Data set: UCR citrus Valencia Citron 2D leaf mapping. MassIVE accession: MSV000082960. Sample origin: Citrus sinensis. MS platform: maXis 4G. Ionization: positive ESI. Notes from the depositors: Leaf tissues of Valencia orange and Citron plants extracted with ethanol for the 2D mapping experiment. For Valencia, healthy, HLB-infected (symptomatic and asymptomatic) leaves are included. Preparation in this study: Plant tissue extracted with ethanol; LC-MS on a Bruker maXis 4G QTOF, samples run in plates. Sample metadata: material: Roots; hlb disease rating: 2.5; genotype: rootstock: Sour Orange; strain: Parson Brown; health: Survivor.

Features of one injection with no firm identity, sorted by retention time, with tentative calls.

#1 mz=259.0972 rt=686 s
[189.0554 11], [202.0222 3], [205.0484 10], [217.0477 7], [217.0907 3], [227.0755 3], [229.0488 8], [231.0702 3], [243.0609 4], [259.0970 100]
The ion is C15H15O4+. This scan alone may not settle the call.

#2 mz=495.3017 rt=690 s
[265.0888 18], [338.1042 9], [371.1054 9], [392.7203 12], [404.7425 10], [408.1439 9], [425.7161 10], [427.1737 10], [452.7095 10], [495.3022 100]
The ion is C29H45NaO3P+. Another ion of the same compound would help confirm this.

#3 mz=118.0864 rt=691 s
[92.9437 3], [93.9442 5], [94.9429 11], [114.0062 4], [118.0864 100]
Tentative composition C5H12NO2+.

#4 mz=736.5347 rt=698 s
[282.2815 2] = C18H36NO+, [482.3085 1], [554.5141 2] = C34H68NO4+ (C6H7NaO5 lost), [572.5250 3] = C34H70NO5+ (C6H5NaO4 lost), [573.5311 2] = C38H69O3+ (C2H6NNaO6 lost), [574.4816 1] = C34H65NNaO4+ (C6H10O5 lost), [733.5219 1], [734.0339 1], [735.0311 1], [736.5343 100] = precursor
A weak lead: HexCer 34:2;O3, C40H75NO9, [M+Na]+. Another ion of the same compound would help confirm this.

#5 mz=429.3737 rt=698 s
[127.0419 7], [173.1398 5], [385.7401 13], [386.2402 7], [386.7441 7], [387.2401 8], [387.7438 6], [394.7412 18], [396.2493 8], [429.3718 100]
Tentative composition C29H49O2+. This scan alone may not settle the call.

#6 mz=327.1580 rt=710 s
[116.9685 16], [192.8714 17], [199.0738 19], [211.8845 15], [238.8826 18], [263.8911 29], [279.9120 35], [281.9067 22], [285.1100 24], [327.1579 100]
Tentative composition C20H23O4+. This scan alone may not settle the call. Some main peaks are unassigned, so the spectrum may be mixed.

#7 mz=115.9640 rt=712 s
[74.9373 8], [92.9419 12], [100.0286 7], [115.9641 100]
Reads as inorganic or metal-containing ion. This scan alone may not settle the call.

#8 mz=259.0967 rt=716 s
[189.0524 8], [205.0499 10] = C11H9O4+ (C4H6 lost), [217.0498 8] = C12H9O4+ (C3H6 lost), [218.0544 3], [227.0677 3], [229.0503 11] = C13H9O4+ (C2H6 lost), [235.9014 2], [243.0644 9] = C14H11O4+ (CH4 lost), [253.9074 3], [259.0968 100] = precursor
C15H15O4+; most likely C15H14O4 as [M+H]+. No structure assigned.
Possible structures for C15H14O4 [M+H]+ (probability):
  Ptaeroxylin, CC1=CCc2c(cc3oc(C)cc(=O)c3c2O)OC1: 0.15
  CC1=CCc2c(cc(O)c3c(=O)cc(C)oc23)OC1: 0.06
  not listed: 0.79

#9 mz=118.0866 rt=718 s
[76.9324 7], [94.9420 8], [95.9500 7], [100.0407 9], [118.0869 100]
Tentative composition C5H12NO2+.

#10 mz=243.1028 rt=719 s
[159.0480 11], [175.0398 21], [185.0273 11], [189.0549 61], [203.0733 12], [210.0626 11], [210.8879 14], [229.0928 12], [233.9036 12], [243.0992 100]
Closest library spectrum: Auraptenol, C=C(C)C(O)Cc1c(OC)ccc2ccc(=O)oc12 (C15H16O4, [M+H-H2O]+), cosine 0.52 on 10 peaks; too weak to name it. Precursor loses C5H8 to 175.0398.

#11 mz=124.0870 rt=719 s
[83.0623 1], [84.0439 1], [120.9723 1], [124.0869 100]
The ion is C6H10N3+. This scan alone may not settle the call.

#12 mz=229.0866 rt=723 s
[159.0443 2] = C10H7O2+ (C4H6O lost), [160.0739 1], [175.0402 12] = C10H7O3+ (C4H6 lost), [176.0422 2], [183.0787 2], [187.0396 3] = C11H7O3+ (C3H6 lost), [189.0522 2], [213.0549 5] = C13H9O3+ (CH4 lost), [214.0589 5], [229.0870 100] = precursor
C14H13O3+; most likely C14H12O3 as [M+H]+. No structure assigned. This scan alone may not settle the call.
Possible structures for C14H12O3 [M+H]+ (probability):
  Seselin, CC1(C)C=Cc2c(ccc3ccc(=O)oc23)O1: 0.08
  angenomalin, C=C(C)C1Cc2c(ccc3ccc(=O)oc23)O1: 0.07
  not listed: 0.85

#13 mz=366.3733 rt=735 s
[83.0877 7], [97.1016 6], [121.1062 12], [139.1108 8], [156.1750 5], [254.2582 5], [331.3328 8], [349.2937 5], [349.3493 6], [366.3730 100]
The ion is C24H48NO+. This scan alone may not settle the call.

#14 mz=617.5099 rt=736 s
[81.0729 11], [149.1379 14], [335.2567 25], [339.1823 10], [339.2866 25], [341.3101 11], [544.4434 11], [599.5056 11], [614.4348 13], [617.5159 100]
Tentative composition C37H70NaO5+.

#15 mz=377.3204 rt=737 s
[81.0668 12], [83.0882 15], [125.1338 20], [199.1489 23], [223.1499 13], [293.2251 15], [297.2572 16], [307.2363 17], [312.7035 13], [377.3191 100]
Tentative composition C28H41+.

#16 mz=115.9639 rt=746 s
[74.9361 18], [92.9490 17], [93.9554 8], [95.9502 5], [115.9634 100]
Reads as inorganic or metal-containing ion. This scan alone may not settle the call.

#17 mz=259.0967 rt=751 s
[90.9769 4], [161.0597 3] = C10H9O2+ (C5H6O2 lost), [177.0554 4] = C10H9O3+ (C5H6O lost), [205.0524 8], [217.0491 12] = C12H9O4+ (C3H6 lost), [226.0621 3], [227.0764 3], [229.0497 14] = C13H9O4+ (C2H6 lost), [243.0672 6] = C14H11O4+ (CH4 lost), [259.0969 100] = precursor
C15H15O4+; most likely C15H14O4 as [M+H]+. No structure assigned.

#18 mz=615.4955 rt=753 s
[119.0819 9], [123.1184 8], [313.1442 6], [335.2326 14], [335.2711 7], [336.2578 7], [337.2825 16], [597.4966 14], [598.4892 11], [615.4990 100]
The ion is C39H67O5+. This scan alone may not settle the call.

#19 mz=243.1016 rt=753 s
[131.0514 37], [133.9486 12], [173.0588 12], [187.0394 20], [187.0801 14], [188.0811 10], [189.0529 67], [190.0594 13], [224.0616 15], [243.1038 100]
The ion is C15H15O3+.

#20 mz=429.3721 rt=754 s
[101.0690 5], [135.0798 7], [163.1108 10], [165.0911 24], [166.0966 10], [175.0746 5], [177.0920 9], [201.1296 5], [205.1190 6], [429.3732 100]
The ion is C29H49O2+.

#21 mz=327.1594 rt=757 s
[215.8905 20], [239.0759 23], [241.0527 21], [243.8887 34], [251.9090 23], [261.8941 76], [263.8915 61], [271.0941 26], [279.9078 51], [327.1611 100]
Tentative composition C20H23O4+. This scan alone may not settle the call. Some main peaks are unassigned, so the spectrum may be mixed.

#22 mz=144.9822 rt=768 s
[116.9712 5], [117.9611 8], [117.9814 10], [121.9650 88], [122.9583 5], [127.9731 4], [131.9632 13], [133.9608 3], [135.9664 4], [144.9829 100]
Reads as inorganic or metal-containing ion.

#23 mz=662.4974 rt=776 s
[117.0835 1], [119.0353 4] = C5H3N4+, [135.9836 2], [136.0625 100] = C5H6N5+, [137.0650 7], [162.9061 2], [218.1140 3], [218.1698 2], [452.7282 2], [662.5017 65] = precursor
Tentative composition C40H64N5O3+. This scan alone may not settle the call.

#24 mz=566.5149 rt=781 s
[276.2702 49] = C19H34N+, [277.2716 21], [281.2961 17], [282.2801 100] = C18H36NO+, [299.3074 14], [310.3125 91] = C20H40NO+, [311.3167 30], [327.3376 18], [548.5007 41] = C35H66NO3+ (H2O lost), [549.5022 16]
C35H68NO4+; most likely C35H67NO4 as [M+H]+. No structure assigned.

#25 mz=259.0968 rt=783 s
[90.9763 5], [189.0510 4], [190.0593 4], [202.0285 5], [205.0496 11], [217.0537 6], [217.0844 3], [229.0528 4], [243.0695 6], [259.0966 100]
C15H15O4+; most likely C15H14O4 as [M+H]+. No structure assigned.

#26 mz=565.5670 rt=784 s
[281.2941 9] = C18H37N2+, [282.2794 76] = C18H36NO+, [283.2841 14], [299.3052 21] = C18H39N2O+, [300.3087 5], [309.3258 9] = C20H41N2+, [310.3109 73] = C20H40NO+, [311.3151 14], [327.3346 16], [565.5681 100] = precursor
Likely N-[2-(hexadecanoylamino)ethyl]octadecanamide, CCCCCCCCCCCCCCCCCC(=O)NCCNC(=O)CCCCCCCCCCCCCCC or a close isomer (C36H72N2O2, [M+H]+). Likely class: Fatty Acyls.
Possible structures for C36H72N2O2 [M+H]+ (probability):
  N-[2-(hexadecanoylamino)ethyl]octadecanamide, CCCCCCCCCCCCCCCCCC(=O)NCCNC(=O)CCCCCCCCCCCCCCC: 0.72
  not listed: 0.28

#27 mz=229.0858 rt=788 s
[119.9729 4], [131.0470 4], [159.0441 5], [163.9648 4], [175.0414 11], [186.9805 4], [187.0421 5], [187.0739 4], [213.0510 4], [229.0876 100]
The ion is C14H13O3+.

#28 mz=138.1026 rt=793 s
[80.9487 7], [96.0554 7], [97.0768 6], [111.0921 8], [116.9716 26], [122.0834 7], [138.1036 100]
C7H12N3+; most likely C7H11N3 as [M+H]+. No structure assigned.

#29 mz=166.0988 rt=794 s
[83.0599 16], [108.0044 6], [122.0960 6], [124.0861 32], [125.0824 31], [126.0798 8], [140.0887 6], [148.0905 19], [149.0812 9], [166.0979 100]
Tentative composition C8H12N3O+. This scan alone may not settle the call.

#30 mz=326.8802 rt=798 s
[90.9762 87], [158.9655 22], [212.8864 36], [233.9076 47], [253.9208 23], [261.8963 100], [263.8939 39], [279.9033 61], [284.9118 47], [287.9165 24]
Reads as inorganic or metal-containing ion. This scan alone may not settle the call.

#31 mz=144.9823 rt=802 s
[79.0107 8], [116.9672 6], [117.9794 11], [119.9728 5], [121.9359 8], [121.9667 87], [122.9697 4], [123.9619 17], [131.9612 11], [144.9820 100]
Reads as inorganic or metal-containing ion.

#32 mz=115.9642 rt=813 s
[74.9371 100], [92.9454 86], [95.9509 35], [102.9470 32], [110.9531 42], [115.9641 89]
Reads as inorganic or metal-containing ion. This scan alone may not settle the call.

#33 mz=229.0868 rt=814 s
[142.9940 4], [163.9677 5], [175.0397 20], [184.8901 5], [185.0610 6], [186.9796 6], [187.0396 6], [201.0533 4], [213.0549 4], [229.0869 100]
Tentative composition C14H13O3+.

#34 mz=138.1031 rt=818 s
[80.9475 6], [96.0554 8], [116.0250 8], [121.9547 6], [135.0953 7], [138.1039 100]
[M+H]+ of C7H11N3; best candidate, uncertain: Isaxonine, CC(C)Nc1ncccn1.
